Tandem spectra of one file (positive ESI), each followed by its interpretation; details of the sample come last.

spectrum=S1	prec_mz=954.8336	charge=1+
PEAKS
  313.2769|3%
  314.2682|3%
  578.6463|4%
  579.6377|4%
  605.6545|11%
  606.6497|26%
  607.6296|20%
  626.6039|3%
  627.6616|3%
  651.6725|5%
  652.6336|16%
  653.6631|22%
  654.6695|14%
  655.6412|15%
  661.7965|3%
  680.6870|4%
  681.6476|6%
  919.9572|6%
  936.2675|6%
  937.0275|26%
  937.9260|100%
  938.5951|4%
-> Ion formula probably C61H110NO6+. The selected precursor is its M+2 isotope peak. Retention 70.9 min.

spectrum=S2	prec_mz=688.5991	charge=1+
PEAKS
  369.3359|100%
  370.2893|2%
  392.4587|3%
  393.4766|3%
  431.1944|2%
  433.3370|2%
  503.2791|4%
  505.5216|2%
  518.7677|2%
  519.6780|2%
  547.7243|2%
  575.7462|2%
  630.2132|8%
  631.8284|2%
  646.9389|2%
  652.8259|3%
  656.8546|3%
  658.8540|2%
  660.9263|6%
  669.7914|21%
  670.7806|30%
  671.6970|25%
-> Likely inorganic or metal-containing ion. (p = 0.65). Retention 70.7 min.

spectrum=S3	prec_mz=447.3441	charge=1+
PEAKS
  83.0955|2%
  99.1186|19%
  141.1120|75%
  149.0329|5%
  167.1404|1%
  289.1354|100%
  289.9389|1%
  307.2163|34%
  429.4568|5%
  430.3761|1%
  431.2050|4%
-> Ion formula probably C28H47O4+. A better scan would help confirm this. Much of the strong signal is not assigned to this ion. Retention 71.6 min.

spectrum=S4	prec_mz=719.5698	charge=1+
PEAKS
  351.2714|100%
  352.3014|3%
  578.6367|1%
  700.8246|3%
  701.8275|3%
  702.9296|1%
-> Ion formula probably C49H76NaO2+. This ion alone may not settle the call. Retention 71.1 min.

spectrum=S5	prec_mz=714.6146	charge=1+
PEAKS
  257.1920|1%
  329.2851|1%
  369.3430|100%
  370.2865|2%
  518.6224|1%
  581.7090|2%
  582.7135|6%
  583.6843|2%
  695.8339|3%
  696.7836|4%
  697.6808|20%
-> Ion formula probably C49H80NO2+. Much of the strong signal is not assigned to this ion. Retention 71.0 min.

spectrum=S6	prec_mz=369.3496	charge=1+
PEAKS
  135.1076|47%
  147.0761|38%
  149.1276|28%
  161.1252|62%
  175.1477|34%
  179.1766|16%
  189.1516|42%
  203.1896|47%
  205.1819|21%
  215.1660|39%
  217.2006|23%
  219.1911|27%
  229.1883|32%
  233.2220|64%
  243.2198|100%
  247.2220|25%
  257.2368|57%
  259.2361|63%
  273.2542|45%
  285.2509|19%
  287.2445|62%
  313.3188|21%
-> The ion is C27H45+. A better scan would help confirm this. Much of the strong signal is not assigned to this ion. Retention 70.7 min.

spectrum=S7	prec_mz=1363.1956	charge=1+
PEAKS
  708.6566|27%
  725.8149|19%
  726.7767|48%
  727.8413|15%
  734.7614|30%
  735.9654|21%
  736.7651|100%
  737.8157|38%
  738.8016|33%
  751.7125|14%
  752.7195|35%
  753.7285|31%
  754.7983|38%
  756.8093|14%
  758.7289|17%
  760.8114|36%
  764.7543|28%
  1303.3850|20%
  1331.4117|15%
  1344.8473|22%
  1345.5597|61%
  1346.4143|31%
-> The ion is C94H156NO4+. This ion alone may not settle the call. Much of the strong signal is not assigned to this ion. Retention 71.4 min.

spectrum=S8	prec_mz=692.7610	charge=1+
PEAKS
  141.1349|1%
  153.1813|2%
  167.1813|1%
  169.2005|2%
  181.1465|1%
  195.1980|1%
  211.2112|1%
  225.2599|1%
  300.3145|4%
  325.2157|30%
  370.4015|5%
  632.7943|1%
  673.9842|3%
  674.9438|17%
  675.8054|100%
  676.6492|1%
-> Likely inorganic or metal-containing ion. A better scan would help confirm this. (p = 0.78). Retention 70.7 min.

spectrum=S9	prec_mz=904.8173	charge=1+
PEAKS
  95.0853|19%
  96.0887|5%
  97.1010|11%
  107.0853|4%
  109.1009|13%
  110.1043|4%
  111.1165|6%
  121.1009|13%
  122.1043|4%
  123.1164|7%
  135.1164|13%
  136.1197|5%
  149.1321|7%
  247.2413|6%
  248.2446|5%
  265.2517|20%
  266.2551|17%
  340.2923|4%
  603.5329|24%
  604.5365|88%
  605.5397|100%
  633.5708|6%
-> Ion formula probably C57H108NO6+. The selected precursor is its M+2 isotope peak. Retention 70.8 min.

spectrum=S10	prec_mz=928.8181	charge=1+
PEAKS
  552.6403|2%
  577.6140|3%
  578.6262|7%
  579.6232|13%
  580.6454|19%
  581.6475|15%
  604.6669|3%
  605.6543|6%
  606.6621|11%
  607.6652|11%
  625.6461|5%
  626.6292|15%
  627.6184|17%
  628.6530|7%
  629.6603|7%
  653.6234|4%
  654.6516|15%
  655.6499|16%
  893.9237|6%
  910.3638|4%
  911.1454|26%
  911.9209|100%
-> The ion is C59H108NO6+. The selected precursor is its M+2 isotope peak. Retention 70.7 min.

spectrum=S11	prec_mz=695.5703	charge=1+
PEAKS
  95.0853|17% (C7H11+)
  97.1010|5% (C7H13+)
  105.0695|5% (C8H9+)
  107.0853|5% (C8H11+)
  109.1008|18% (C8H13+)
  119.0851|5% (C9H11+)
  121.1008|10% (C9H13+)
  123.1165|10% (C9H15+)
  133.1008|7% (C10H13+)
  135.1163|15% (C10H15+)
  147.1163|28% (C11H15+)
  149.1320|15% (C11H17+)
  161.1319|24% (C12H17+)
  175.1476|12% (C13H19+)
  189.1633|5% (C14H21+)
  201.1630|4% (C15H21+)
  215.1787|7% (C16H23+)
  243.2101|5% (C18H27+)
  327.2285|100% (C20H32NaO2+)
  369.3503|21% (C27H45+)
  596.6123|7%
  695.5804|21%
-> Probably CE 20:4, C47H76O2, as [M+Na]+. (p = 0.76). Retention 71.4 min.

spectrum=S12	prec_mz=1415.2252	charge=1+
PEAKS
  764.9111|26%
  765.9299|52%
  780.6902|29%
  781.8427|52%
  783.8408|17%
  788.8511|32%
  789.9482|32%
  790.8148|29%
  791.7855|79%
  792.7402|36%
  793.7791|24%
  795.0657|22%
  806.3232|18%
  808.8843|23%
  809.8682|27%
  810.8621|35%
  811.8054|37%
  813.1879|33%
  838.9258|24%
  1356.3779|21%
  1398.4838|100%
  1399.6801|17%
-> Ion formula probably C98H160NO4+. This ion alone may not settle the call. Much of the strong signal is not assigned to this ion. Retention 71.6 min.

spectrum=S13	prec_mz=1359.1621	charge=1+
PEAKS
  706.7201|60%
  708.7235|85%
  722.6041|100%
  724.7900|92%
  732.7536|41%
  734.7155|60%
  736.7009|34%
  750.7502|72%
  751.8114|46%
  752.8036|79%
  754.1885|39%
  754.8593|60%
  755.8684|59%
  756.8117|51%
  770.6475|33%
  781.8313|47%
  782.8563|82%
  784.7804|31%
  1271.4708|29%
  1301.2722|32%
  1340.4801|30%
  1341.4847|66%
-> Ion formula probably C94H152NO4+. This ion alone may not settle the call. Much of the strong signal is not assigned to this ion. Retention 70.8 min.

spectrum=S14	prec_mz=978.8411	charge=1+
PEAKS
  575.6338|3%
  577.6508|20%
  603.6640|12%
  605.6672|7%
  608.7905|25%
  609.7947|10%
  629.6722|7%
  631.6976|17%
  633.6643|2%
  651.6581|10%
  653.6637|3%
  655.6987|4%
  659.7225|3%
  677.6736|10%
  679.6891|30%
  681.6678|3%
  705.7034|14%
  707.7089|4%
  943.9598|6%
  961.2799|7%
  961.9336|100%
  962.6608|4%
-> Ion formula probably C63H112NO6+. A better scan would help confirm this. Retention 70.9 min.

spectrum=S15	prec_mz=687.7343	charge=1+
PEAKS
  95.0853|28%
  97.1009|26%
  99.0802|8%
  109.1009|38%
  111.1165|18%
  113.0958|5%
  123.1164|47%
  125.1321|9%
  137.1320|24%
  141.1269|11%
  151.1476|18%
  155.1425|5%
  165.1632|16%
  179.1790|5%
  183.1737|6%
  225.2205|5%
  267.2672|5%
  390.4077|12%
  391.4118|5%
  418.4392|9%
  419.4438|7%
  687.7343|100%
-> Tentative formulas, best first: C48H95O+ 0.68. If right, neutral C48H94O, [M+H]+. Under C48H95O+: main product ions: 267.2672 C18H35O+, 225.2205 C15H29O+, 183.1737 C12H23O+, 179.1790 C13H23+, 165.1632 C12H21+, 155.1425 C10H19O+, 151.1476 C11H19+, 141.1269 C9H17O+, 137.1320 C10H17+, 125.1321 C9H17+, 123.1164 C9H15+, 113.0958 C7H13O+, 111.1165 C8H15+, 109.1009 C8H13+, 99.0802 C6H11O+, 97.1009 C7H13+, 95.0853 C7H11+. Retention 71.4 min.

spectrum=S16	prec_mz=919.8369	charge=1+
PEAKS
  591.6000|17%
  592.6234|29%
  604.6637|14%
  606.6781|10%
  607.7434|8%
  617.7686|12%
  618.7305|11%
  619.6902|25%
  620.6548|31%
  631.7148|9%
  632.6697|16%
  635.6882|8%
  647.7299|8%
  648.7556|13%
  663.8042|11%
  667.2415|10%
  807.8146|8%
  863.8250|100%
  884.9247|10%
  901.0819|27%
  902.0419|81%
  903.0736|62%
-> Ion formula probably C57H111N2O6+. This ion alone may not settle the call. Retention 71.6 min.

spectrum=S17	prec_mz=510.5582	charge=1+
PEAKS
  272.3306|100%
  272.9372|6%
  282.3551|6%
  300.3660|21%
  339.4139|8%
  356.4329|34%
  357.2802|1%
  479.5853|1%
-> The ion is C34H72NO+. A better scan would help confirm this. Much of the strong signal is not assigned to this ion. Retention 70.9 min.

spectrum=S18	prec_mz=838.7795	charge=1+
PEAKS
  523.5642|1%
  537.6025|25%
  551.6088|60% (C38H79O+)
  552.5996|1%
  565.5912|100% (C38H77O2+)
  566.3504|4%
  579.6166|18%
  593.6360|5%
  779.8391|1%
  791.7566|1%
  820.9644|2%
-> Ion formula probably C52H104NO6+. Retention 71.1 min.

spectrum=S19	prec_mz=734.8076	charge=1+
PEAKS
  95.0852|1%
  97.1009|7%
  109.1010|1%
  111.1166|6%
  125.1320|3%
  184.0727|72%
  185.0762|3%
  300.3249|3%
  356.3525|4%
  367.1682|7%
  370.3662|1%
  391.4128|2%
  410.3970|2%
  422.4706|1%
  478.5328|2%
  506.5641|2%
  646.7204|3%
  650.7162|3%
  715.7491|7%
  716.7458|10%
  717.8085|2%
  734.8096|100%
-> Small ions: 111.1166 C8H15+, 97.1009 C7H13+. Retention 71.5 min.

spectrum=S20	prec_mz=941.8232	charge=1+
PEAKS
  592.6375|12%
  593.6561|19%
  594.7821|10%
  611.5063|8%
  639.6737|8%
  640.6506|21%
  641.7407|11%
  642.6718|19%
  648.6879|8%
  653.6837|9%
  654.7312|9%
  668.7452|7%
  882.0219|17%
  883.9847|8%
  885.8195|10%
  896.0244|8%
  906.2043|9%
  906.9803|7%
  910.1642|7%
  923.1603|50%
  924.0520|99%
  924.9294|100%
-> Ion formula probably C59H109N2O6+. This ion alone may not settle the call. Retention 70.4 min.

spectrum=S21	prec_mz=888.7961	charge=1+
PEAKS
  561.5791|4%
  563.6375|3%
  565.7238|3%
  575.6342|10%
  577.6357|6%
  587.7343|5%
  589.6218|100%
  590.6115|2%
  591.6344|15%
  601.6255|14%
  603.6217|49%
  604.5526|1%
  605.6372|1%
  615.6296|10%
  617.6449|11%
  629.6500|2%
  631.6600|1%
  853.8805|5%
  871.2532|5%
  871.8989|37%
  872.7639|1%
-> Ion formula probably C56H106NO6+. Retention 70.6 min.

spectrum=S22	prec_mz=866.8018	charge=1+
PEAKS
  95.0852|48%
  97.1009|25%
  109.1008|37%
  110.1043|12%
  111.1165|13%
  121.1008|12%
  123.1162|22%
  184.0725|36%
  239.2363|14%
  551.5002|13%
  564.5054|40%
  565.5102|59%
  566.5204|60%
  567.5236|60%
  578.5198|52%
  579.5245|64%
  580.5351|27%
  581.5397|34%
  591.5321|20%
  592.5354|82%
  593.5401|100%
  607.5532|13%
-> Small ions: 123.1162 C9H15+, 121.1008 C9H13+, 111.1165 C8H15+, 109.1008 C8H13+, 97.1009 C7H13+, 95.0852 C7H11+. Retention 71.3 min.

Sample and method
Organism or sample type: Homo sapiens
Instrument: LTQ Orbitrap Velos
Method: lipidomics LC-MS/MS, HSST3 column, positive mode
Material: primary lung fibroblasts
Treatment: mock infection (control)
Time: 24 h
Study: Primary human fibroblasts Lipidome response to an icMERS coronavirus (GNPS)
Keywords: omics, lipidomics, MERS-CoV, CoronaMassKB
